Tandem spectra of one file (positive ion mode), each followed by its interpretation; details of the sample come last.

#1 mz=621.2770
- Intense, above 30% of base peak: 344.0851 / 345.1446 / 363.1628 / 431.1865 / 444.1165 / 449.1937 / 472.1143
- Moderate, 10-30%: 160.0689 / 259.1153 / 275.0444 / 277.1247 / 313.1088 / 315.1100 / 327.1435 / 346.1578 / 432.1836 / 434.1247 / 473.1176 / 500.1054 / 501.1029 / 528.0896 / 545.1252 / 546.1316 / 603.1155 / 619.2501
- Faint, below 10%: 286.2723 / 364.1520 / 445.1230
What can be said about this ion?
Ion formula C28H45O15+; adduct and structure open. Another ion of the same compound would help confirm this. Some main peaks are unassigned, so the spectrum may be mixed. It comes off at 1014 s.

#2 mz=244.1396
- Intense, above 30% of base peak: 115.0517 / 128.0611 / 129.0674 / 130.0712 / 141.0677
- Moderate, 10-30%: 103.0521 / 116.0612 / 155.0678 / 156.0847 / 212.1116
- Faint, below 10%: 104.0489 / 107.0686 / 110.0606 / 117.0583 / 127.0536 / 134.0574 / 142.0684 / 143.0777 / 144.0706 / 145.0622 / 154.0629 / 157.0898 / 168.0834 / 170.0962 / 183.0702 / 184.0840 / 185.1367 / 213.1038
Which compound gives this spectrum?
Precursor loses CH4O to 212.1116. Fragments with one fitting formula: 104.0489 C7H6N+. It comes off at 999 s.

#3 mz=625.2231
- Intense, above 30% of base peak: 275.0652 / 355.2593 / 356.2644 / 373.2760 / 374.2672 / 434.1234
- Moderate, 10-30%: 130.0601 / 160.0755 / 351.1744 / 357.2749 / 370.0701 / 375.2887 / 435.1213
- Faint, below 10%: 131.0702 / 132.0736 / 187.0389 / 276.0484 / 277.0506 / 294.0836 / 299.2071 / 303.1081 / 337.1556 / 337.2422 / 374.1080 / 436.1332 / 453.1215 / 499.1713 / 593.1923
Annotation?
Fragments with one fitting formula: 131.0702 C6H11O3+. It comes off at 989 s.

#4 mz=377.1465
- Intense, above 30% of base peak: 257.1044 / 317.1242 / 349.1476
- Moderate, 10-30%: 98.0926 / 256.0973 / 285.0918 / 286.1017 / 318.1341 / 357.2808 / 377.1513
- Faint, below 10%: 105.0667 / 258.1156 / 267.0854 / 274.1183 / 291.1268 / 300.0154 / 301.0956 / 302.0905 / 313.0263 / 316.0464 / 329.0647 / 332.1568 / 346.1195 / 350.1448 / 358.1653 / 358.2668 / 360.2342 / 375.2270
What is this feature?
Precursor loses CO to 349.1476, C2H4O2 to 317.1242. Candidate ion formulas, none certain: C17H21N4O6+ 0.11. It comes off at 1018 s.

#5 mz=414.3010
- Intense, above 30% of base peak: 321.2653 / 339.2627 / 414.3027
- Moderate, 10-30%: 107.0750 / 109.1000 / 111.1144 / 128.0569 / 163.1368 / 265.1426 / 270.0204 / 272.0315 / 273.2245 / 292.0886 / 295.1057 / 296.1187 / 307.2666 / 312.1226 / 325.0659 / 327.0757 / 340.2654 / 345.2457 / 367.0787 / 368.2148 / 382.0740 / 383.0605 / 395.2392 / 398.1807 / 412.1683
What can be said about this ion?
Fragments with one fitting formula: 109.1000 C8H13+. It comes off at 1009 s.

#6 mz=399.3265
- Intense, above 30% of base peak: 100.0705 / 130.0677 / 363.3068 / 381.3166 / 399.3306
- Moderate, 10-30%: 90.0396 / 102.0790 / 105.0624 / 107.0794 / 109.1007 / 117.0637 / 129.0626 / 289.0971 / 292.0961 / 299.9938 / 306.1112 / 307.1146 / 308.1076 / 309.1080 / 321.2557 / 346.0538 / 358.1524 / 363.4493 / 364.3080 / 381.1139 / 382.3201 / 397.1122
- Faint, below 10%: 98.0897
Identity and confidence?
Ion formula C27H43O2+; adduct and structure open. It comes off at 1001 s.

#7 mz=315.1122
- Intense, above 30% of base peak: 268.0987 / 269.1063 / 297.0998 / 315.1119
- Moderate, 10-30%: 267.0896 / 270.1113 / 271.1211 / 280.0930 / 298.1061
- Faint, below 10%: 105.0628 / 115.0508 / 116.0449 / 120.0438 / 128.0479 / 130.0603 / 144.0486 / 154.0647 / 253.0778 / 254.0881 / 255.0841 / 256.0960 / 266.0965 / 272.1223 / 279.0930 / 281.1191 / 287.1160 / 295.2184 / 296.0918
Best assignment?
Reads as metal adduct ion. Confidence 0.52. It comes off at 976 s.

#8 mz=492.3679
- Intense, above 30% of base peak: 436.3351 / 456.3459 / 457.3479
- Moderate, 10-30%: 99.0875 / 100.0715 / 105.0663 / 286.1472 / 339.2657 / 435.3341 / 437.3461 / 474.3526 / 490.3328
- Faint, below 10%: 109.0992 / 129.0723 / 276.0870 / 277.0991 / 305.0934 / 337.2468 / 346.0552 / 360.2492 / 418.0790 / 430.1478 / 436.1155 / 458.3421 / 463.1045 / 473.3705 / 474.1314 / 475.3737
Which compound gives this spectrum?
Ion formula C29H50NO5+; adduct and structure open. It comes off at 974 s.

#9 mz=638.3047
- Intense, above 30% of base peak: 345.1527 [C16H25O8+] / 431.1892 [C20H31O10+] / 449.1985 [C20H33O11+]
- Moderate, 10-30%: 155.0694 [C8H11O3+] / 259.1161 [C12H19O6+] / 277.1269 [C12H21O7+] / 327.1430 [C16H23O7+] / 346.1551 / 363.1632 [C16H27O9+] / 432.1904 / 517.2241 [C24H37O12+] / 535.2382 [C24H39O13+] / 621.2705 [C28H45O15+ (loss of NH3)]
- Faint, below 10%: 278.1295 / 328.1443 / 347.1601 / 364.1614 / 413.1785 [C20H29O9+] / 414.1827 / 433.1921 / 450.2019 / 451.2029 / 499.2055 / 518.2314 / 536.2395 / 603.2630 [C28H43O14+ (loss of H2O + NH3)] / 604.2546 / 622.2715
Best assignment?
[M+NH4]+ of C28H44O15, probably CC(O)CC(=O)OC(C)CC(=O)OC(C)CC(=O)OC(C)CC(=O)OC(C)CC(=O)OC(C)CC(=O)OC(C)CC(=O)O. Class: Carboxylic acids and derivatives. Confidence 0.74. It comes off at 1014 s.
Possible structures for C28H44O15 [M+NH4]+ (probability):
  CC(O)CC(=O)OC(C)CC(=O)OC(C)CC(=O)OC(C)CC(=O)OC(C)CC(=O)OC(C)CC(=O)OC(C)CC(=O)O (0.74)
  other (0.26)

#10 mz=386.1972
- Intense, above 30% of base peak: 146.0597 [C9H8NO+] / 354.1666 [C21H24NO4+ (loss of CH4O)] / 386.1953 [precursor]
- Moderate, 10-30%: 118.0621 / 128.0511 / 267.1374 [C18H19O2+] / 355.1679
- Faint, below 10%: 95.0800 / 96.0426 / 105.0598 / 109.1008 [C8H13+] / 116.0514 / 117.0556 / 130.0637 [C9H8N+] / 147.0672 / 260.0967 / 261.1011 / 266.1298 / 276.9949 / 295.1288 / 321.1202 / 340.1487 / 343.1446 / 352.2122 / 353.9735 / 356.1505 / 369.1507 / 384.1552
What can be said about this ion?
Tentative composition C22H28NO5+. Confidence 0.57. It comes off at 1003 s.

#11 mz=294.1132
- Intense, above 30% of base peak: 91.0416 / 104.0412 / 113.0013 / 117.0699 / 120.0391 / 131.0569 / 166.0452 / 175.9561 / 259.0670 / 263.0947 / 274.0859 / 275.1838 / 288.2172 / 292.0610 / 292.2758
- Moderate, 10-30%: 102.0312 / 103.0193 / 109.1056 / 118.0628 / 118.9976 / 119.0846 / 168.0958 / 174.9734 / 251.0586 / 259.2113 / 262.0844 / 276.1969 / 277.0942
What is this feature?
Precursor loses CH4O to 262.0844. Fragments with one fitting formula: 119.0846 C9H11+, 117.0699 C9H9+. It comes off at 1004 s.

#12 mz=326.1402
- Intense, above 30% of base peak: 294.1120 [C18H16NO3+ (loss of CH4O)] / 312.1215 [C18H18NO4+ (loss of CH2)]
- Moderate, 10-30%: 295.1138 / 313.1252 / 326.1385 [precursor]
- Faint, below 10%: 182.0597 / 250.0800 / 255.2107 / 273.2158 / 275.2059 / 276.1067 / 284.1281 / 293.2107 / 296.1153 / 311.9044 / 314.1293
Best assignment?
Ion C19H20NO4+, likely [M+H]+ of C19H19NO4; structure open. Confidence 0.84. It comes off at 999 s.

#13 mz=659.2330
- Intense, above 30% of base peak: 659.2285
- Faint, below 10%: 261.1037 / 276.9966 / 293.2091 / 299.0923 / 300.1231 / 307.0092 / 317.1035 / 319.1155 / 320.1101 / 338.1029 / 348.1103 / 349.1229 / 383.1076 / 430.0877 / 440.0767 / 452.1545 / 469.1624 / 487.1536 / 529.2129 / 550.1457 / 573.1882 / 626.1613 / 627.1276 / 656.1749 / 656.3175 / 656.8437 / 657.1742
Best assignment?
Ion formula C28H44KO15+; adduct and structure open. Another ion of the same compound would help confirm this. It comes off at 1016 s.

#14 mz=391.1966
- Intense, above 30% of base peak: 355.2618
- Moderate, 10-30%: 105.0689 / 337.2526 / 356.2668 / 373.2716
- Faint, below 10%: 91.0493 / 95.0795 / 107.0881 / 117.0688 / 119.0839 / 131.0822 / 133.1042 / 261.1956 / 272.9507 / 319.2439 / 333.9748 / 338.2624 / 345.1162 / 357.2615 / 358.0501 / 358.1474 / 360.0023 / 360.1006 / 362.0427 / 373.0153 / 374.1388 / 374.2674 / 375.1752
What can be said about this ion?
Fragments with one fitting formula: 117.0688 C9H9+, 105.0689 C8H9+. It comes off at 980 s.

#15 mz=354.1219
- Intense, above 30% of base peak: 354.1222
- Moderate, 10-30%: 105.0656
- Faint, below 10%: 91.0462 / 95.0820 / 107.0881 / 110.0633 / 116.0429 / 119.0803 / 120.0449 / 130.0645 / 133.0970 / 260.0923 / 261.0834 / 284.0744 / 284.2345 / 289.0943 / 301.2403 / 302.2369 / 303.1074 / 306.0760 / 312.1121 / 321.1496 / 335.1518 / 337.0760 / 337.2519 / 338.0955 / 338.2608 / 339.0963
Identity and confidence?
Fragments with one fitting formula: 130.0645 C9H8N+, 119.0803 C4H11N2O2+. It comes off at 1007 s.

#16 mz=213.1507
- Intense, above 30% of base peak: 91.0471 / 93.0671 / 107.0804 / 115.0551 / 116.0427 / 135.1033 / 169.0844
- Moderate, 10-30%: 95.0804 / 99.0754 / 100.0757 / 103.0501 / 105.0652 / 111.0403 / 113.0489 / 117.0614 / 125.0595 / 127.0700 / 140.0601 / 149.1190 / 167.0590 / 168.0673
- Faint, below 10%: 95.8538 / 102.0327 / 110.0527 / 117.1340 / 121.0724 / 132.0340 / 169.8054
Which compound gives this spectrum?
Precursor loses C6H6 to 135.1033. It comes off at 993 s.

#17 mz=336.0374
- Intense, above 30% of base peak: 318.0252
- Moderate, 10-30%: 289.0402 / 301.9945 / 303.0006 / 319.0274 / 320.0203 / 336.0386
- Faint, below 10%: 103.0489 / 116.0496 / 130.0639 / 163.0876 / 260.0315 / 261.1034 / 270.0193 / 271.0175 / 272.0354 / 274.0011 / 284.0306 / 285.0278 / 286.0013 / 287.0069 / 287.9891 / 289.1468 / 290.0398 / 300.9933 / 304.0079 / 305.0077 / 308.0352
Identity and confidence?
Precursor loses H2O to 318.0252. Candidate ion formulas, none certain: C15H14NO4S2+ 0.18. It comes off at 1004 s.

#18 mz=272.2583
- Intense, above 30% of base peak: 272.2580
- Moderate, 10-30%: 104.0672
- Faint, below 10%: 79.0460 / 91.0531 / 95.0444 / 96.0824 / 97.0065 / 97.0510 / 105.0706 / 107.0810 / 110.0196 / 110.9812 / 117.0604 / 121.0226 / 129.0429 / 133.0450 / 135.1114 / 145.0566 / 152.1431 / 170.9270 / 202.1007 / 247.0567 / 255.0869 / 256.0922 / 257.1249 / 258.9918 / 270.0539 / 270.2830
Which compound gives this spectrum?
Tentative composition C16H34NO2+. It comes off at 1017 s.

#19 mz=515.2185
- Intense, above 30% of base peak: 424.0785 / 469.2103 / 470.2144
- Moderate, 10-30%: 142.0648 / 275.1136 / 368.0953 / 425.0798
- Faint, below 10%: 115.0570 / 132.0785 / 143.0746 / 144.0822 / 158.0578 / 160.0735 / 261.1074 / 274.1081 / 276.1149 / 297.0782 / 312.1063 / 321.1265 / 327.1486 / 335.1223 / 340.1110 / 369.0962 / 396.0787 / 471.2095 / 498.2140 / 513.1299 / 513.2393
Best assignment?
Precursor loses CH2O2 to 469.2103. Fragments with one fitting formula: 142.0648 C10H8N+. It comes off at 1005 s.

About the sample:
Organism or sample type: Paracoccus homiensis
Acquired on: micrOTOF-Q II
Study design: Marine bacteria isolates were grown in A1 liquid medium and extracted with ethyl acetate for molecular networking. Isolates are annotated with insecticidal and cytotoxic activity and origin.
Sample metadata: extract: ethyl acetate; insecticidal activity class: C; medium: A1 liquid medium; material: bacterial culture extract; method: C18 reverse phase, ESI positive, micrOTOF-Q II
Dataset: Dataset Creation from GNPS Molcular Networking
Tags: Marine, Bacteria
Repository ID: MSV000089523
